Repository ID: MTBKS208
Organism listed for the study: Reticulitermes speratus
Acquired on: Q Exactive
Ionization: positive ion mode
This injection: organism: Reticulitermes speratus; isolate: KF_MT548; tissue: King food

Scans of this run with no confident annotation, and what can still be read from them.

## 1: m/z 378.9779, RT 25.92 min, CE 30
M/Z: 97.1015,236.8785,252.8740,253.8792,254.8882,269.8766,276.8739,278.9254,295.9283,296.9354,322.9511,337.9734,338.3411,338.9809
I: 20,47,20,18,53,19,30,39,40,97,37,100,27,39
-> Reads as inorganic or metal-containing ion. Confidence 0.80. The spectrum may be mixed.

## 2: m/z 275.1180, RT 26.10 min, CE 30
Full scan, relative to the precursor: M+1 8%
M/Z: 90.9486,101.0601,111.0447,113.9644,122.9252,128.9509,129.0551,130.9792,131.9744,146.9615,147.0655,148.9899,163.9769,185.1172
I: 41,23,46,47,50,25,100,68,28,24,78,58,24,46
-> Likely iron adduct ion: FeC11H25NO3+. Confidence 0.91.

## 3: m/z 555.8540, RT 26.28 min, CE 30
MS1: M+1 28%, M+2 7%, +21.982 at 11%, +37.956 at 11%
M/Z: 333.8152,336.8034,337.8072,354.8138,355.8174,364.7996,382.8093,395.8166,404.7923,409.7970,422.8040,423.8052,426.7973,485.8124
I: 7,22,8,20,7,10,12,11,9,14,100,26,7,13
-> Reads as inorganic or metal-containing ion. Confidence 0.80.

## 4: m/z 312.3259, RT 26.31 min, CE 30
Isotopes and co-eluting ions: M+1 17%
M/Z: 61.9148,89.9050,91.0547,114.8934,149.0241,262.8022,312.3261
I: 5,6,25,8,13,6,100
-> The ion is C20H42NO+. A better scan would help confirm this.

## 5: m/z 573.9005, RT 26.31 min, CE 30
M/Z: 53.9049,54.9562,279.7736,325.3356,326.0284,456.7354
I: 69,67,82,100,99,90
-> Reads as inorganic or metal-containing ion. Confidence 0.65.

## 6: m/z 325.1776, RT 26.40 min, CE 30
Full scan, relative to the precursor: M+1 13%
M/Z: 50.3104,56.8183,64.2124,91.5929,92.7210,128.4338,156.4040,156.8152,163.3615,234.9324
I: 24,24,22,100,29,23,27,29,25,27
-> The ion is C16H30KO4+. This ion alone may not settle the call. Much of the strong signal is not assigned to this ion.

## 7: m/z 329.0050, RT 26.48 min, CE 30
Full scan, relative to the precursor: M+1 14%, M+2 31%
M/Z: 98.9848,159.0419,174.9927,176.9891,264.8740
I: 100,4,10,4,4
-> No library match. Ranked ion formulas (unconfirmed): C6H11N4O8P2+ 0.14.

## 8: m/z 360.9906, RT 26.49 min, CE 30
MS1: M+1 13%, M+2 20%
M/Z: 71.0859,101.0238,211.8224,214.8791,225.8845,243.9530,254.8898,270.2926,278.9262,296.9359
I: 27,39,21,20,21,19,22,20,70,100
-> Reads as inorganic or metal-containing ion. Confidence 0.80.

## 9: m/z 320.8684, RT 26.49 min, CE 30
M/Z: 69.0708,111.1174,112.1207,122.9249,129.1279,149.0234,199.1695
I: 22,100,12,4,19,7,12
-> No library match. No formula scored well. The spectrum may be mixed.

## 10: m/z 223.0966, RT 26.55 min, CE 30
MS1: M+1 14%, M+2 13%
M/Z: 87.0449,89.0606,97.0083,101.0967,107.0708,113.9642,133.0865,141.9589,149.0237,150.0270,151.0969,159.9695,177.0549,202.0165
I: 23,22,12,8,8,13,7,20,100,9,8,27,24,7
annotation: C4H7O2+,C4H9O2+,-,-,C4H11O3+,-,-,-,C8H5O3+ (loss of C4H10O),-,-,-,C10H9O3+ (loss of C2H6O),-
-> Likely Diethyl phthalate, CCOC(=O)c1ccccc1C(=O)OCC or a close isomer (C12H14O4, [M+H]+). Confidence 0.82.
Chance of each structure for C12H14O4 [M+H]+: Diethyl phthalate, CCOC(=O)c1ccccc1C(=O)OCC (0.44); something else (0.56)

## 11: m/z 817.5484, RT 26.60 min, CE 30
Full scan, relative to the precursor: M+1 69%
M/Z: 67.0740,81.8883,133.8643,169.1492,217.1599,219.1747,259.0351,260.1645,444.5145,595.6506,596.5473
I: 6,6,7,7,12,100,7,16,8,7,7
annotation: -,-,-,-,C15H21O+,C15H23O+,C12H7N2O5+,C16H22NO2+,-,-,-
-> C48H73N4O7+; most likely C48H69N3O7 as [M+NH4]+. No structure assigned. Confidence 0.71.
Chance of each structure for C48H69N3O7 [M+NH4]+: CC(C)(C)c1cc(Cn2c(=O)n(Cc3cc(C(C)(C)C)c(O)c(C(C)(C)C)c3)c(=O)n(Cc3cc(C(C)(C)C)c(O)c(C(C)(C)CO)c3)c2=O)cc(C(C)(C)C)c1O (in silico) (0.06); CC(C)(C)c1cc(Cn2c(=O)n(Cc3cc(C(C)(C)C)c(O)c(C(C)(C)C)c3)c(=O)n(C(O)c3cc(C(C)(C)C)c(O)c(C(C)(C)C)c3)c2=O)cc(C(C)(C)C)c1O (in silico) (0.06); something else (0.88)

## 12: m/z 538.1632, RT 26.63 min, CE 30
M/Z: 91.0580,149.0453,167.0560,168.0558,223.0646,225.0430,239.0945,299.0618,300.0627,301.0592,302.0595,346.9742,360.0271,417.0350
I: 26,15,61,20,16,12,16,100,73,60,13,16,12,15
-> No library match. No formula scored well. The spectrum may be mixed.

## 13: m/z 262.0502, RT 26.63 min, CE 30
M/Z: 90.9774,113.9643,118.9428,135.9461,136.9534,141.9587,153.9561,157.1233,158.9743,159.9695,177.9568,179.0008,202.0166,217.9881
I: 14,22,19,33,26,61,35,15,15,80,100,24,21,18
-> Reads as inorganic or metal-containing ion. Confidence 0.80.

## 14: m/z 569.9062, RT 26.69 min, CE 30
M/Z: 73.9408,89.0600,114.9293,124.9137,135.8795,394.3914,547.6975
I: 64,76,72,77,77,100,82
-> Reads as inorganic or metal-containing ion. Confidence 0.65.

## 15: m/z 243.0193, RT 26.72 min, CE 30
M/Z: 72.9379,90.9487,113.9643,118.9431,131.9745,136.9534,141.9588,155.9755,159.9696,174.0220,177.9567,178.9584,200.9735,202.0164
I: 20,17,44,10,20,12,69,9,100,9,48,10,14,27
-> Reads as inorganic or metal-containing ion. Confidence 0.80.
